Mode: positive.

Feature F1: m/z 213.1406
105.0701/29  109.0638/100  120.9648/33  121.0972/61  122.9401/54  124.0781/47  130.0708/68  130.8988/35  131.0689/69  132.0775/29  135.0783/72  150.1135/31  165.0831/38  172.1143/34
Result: Fragments with one fitting formula: 105.0701 C8H9+. No formula scored well. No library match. Elutes at 666 s.

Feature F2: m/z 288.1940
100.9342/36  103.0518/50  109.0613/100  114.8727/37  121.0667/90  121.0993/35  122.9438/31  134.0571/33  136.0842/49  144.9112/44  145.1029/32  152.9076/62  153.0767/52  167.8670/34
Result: No formula scored well. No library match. Elutes at 698 s.

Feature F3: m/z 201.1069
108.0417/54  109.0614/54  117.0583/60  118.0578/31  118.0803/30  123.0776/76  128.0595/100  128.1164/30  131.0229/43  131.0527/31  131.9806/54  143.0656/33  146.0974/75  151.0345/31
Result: No formula scored well. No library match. Elutes at 545 s.

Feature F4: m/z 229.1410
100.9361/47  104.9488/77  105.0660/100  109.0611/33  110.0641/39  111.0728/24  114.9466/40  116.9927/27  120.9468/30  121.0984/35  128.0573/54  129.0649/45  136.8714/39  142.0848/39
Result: No formula scored well. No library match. Elutes at 554 s.

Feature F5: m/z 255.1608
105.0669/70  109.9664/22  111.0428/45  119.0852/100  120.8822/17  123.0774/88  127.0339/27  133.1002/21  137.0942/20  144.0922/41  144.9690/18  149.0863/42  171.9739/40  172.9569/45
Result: Fragments with one fitting formula: 119.0852 C9H11+. No formula scored well. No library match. Elutes at 661 s.

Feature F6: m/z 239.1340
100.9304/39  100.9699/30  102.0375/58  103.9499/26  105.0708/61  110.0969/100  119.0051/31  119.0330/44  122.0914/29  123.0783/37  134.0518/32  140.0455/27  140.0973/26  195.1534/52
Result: Fragments with one fitting formula: 110.0969 C7H12N+. No formula scored well. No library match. Elutes at 617 s.

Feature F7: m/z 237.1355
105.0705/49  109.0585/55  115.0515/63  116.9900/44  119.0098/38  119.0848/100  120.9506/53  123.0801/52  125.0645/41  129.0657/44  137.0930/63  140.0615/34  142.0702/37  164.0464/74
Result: Fragments with one fitting formula: 129.0657 C5H9N2O2+, 105.0705 C8H9+. No formula scored well. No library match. Elutes at 557 s.

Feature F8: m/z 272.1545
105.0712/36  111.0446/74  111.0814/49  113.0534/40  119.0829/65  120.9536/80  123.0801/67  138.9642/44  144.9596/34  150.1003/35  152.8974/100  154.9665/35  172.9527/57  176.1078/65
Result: Fragments with one fitting formula: 111.0814 C7H11O+. No formula scored well. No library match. Elutes at 585 s.

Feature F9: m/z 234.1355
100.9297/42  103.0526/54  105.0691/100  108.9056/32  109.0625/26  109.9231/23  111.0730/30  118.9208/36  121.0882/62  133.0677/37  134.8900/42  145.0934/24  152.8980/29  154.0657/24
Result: No formula scored well. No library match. Elutes at 631 s.

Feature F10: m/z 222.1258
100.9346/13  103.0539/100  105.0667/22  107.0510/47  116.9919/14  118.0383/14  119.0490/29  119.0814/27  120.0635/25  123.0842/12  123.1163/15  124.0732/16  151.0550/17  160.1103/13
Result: Fragments with one fitting formula: 119.0814 C4H11N2O2+, 103.0539 C8H7+. No formula scored well. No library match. Elutes at 556 s.

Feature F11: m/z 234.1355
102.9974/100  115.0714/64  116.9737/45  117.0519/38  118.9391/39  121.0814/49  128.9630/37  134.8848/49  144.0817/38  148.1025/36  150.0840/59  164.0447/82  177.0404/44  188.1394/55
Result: No formula scored well. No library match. Elutes at 594 s.

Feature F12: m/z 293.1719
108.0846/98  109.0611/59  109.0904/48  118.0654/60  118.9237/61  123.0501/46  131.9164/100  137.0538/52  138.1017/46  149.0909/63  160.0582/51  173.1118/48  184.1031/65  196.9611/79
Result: No formula scored well. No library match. Elutes at 593 s.

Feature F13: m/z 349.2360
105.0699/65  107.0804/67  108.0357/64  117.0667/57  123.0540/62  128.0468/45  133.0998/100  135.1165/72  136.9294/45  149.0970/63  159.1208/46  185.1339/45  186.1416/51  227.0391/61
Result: Fragments with one fitting formula: 149.0970 C10H13O+, 135.1165 C10H15+, 105.0699 C8H9+. No formula scored well. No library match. Elutes at 643 s.

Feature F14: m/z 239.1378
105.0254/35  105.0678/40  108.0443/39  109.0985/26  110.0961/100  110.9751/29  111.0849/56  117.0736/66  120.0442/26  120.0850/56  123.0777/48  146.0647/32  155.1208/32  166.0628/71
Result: Precursor loses C5H7NO3 to 110.0961. Fragments with one fitting formula: 110.0961 C7H12N+. No formula scored well. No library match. Elutes at 532 s.

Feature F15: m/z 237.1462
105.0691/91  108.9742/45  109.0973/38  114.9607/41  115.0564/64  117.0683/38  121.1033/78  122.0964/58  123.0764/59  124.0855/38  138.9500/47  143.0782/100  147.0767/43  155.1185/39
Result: Fragments with one fitting formula: 147.0767 C5H11N2O3+. No formula scored well. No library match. Elutes at 563 s.

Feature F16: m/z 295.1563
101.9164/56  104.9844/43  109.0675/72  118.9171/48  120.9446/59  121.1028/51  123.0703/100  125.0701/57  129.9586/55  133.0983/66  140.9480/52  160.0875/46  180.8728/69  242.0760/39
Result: No formula scored well. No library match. Elutes at 696 s.

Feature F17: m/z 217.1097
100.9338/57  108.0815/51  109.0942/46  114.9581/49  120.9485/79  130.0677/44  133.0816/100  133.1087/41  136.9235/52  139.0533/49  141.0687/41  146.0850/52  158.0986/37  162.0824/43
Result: Fragments with one fitting formula: 108.0815 C7H10N+. No formula scored well. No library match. Elutes at 693 s.

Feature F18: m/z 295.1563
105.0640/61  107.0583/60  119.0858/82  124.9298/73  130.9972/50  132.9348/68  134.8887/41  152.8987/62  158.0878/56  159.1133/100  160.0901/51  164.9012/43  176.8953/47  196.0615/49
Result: Fragments with one fitting formula: 119.0858 C9H11+. No formula scored well. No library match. Elutes at 578 s.

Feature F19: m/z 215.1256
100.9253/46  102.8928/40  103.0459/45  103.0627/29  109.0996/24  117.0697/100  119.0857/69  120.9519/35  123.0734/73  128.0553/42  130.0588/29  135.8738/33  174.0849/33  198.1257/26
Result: No formula scored well. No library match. Elutes at 552 s.

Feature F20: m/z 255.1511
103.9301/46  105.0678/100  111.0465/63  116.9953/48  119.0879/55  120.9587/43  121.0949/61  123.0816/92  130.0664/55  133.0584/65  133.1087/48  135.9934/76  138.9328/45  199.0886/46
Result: Precursor loses C4H8 to 199.0886. No formula scored well. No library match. Elutes at 669 s.

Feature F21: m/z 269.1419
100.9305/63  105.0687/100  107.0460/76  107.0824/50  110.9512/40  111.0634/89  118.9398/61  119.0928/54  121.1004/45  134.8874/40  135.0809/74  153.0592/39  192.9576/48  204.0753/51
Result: Fragments with one fitting formula: 135.0809 C9H11O+. No formula scored well. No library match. Elutes at 589 s.

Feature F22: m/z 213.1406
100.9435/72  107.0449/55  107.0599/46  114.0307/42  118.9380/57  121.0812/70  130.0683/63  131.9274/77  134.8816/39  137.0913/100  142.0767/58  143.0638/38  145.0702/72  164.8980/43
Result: No formula scored well. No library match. Elutes at 702 s.

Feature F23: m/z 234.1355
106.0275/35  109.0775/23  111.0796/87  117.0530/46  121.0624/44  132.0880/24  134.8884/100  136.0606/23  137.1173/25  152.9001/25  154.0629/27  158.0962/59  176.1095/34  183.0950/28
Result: Fragments with one fitting formula: 158.0962 C11H12N+. No formula scored well. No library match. Elutes at 550 s.

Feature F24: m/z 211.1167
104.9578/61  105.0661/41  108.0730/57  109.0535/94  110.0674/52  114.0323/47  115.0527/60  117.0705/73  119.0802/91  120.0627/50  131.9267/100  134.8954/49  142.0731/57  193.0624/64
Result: Fragments with one fitting formula: 105.0661 C3H9N2O2+. No formula scored well. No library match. Elutes at 595 s.

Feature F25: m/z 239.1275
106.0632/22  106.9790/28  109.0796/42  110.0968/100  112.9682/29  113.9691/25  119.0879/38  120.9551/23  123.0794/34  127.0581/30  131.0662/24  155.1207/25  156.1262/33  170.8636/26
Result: Fragments with one fitting formula: 110.0968 C7H12N+. No formula scored well. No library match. Elutes at 558 s.

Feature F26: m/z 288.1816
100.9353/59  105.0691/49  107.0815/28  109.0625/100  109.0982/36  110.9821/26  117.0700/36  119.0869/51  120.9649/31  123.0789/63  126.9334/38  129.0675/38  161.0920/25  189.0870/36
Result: Fragments with one fitting formula: 107.0815 C3H11N2O2+. No formula scored well. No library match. Elutes at 572 s.

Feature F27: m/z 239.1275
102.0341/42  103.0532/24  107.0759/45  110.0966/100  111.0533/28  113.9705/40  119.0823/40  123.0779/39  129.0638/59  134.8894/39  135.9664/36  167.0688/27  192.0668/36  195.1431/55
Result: Fragments with one fitting formula: 110.0966 C7H12N+, 102.0341 C7H4N+. No formula scored well. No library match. Elutes at 526 s.

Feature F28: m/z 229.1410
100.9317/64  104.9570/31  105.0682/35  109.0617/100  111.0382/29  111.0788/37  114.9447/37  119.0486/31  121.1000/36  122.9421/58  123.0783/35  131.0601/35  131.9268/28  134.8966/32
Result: No formula scored well. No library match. Elutes at 612 s.

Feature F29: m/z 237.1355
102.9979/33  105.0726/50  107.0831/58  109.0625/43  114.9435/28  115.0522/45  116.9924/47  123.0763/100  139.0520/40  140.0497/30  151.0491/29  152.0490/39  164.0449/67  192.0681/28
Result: No formula scored well. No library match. Elutes at 647 s.

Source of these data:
Listed for the study as a whole: rat, mouse
Instrument: 6530 QTOF/MS
Preparation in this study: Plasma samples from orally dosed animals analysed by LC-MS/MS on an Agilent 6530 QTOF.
Material: plasma
Time: 1 h
Dataset: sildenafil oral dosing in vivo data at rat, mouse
